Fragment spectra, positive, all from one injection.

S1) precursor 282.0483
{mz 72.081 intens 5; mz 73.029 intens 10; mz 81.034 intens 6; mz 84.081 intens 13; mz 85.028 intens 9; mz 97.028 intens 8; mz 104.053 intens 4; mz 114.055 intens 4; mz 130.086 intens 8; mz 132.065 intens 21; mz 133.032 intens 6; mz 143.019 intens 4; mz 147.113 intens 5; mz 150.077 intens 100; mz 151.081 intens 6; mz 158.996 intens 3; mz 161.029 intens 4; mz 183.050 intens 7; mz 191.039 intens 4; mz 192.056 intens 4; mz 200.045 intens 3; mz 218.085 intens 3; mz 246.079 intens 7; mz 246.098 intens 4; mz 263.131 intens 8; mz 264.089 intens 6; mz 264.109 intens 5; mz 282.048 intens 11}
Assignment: Small ions: 132.065 C5H10NO3+, 85.028 C4H5O2+, 73.029 C3H5O2+, 72.081 C4H10N+. Retention 0.3 min.

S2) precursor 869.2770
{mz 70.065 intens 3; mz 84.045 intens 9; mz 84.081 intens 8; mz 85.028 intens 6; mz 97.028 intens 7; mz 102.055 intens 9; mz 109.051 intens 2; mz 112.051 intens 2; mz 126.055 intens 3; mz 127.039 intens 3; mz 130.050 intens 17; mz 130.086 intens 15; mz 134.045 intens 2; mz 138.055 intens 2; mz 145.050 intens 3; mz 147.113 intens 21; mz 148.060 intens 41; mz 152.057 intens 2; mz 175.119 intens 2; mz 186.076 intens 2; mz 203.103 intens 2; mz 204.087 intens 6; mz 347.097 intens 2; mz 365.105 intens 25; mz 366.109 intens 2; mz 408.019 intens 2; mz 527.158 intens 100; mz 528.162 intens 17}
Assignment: Small ions: 147.113 C6H15N2O2+, 130.050 C5H8NO3+, 102.055 C4H8NO2+, 85.028 C4H5O2+, 84.081 C5H10N+, 84.045 C4H6NO+. Retention 0.3 min.

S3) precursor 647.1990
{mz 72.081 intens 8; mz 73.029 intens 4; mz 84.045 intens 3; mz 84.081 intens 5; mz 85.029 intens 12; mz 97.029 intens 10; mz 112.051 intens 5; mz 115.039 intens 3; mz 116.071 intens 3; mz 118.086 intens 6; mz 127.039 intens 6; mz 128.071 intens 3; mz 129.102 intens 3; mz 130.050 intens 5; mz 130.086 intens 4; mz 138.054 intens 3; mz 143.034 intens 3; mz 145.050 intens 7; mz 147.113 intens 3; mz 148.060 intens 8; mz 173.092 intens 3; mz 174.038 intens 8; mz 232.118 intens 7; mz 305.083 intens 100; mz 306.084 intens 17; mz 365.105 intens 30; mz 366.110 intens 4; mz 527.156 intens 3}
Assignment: Small ions: 118.086 C5H12NO2+, 85.029 C4H5O2+, 72.081 C4H10N+. Retention 0.3 min.

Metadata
Source: Mus musculus
MS platform: Q Exactive
Method: C18 UHPLC, Q Exactive, positive mode
Strain: C57BL/6N
Material: feces
Project: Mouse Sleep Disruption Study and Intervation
Keywords: Sleep Disruption
